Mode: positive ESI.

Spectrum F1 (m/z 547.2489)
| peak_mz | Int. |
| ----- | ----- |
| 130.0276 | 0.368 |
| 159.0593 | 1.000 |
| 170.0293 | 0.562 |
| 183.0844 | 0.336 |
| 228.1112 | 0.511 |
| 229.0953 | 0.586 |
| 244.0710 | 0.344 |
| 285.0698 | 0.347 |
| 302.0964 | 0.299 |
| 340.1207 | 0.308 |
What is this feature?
Candidate ion formulas, none certain: C28H39N2O7S+ 0.29. Elutes at 2.6 min.

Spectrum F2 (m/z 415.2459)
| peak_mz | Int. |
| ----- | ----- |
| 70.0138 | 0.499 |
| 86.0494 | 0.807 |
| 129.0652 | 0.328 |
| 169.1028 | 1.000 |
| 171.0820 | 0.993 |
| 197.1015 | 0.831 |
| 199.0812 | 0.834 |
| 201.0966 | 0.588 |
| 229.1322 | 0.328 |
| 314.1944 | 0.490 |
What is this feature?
No annotation. Elutes at 2.5 min.

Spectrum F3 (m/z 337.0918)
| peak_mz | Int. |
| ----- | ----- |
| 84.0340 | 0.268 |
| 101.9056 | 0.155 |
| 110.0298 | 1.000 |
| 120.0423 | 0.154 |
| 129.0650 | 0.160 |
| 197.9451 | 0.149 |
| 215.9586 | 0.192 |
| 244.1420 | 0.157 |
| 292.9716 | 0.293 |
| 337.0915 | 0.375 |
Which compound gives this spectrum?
Unknown. Elutes at 3.8 min.

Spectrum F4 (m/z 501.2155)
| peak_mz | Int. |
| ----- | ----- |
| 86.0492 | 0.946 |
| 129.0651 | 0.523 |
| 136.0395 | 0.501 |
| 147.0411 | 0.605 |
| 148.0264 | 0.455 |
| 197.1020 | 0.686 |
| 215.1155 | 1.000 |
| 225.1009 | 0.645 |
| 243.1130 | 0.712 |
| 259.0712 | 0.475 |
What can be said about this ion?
Not annotated. Elutes at 2.6 min.

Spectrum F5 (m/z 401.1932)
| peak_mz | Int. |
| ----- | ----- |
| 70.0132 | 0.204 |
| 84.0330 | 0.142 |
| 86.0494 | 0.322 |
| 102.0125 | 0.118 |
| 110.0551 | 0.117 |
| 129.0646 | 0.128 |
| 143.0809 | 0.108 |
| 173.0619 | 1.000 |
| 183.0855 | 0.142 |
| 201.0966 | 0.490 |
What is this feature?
No confident match or formula. Elutes at 2.0 min.

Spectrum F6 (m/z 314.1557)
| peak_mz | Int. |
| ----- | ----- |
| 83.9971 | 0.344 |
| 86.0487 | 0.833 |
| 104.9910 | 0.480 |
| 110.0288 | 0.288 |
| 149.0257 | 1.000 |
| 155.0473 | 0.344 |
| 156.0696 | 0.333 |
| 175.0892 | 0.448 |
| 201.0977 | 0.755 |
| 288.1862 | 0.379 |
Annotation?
Not annotated. Elutes at 2.6 min.

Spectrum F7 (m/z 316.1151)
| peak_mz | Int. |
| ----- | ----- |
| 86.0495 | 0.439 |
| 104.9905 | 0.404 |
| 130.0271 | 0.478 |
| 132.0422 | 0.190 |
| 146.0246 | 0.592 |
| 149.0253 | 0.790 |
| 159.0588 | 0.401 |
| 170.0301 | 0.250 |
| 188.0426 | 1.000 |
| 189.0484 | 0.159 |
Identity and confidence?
Candidate ion formulas, none certain: C12H18N3O7+ 0.44. Elutes at 2.8 min.

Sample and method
Mass spectrometer: impact HD
Extract: water
Medium: DSMZ medium 1
Setting: growth temperature 30 C
Run type: medium control
Title: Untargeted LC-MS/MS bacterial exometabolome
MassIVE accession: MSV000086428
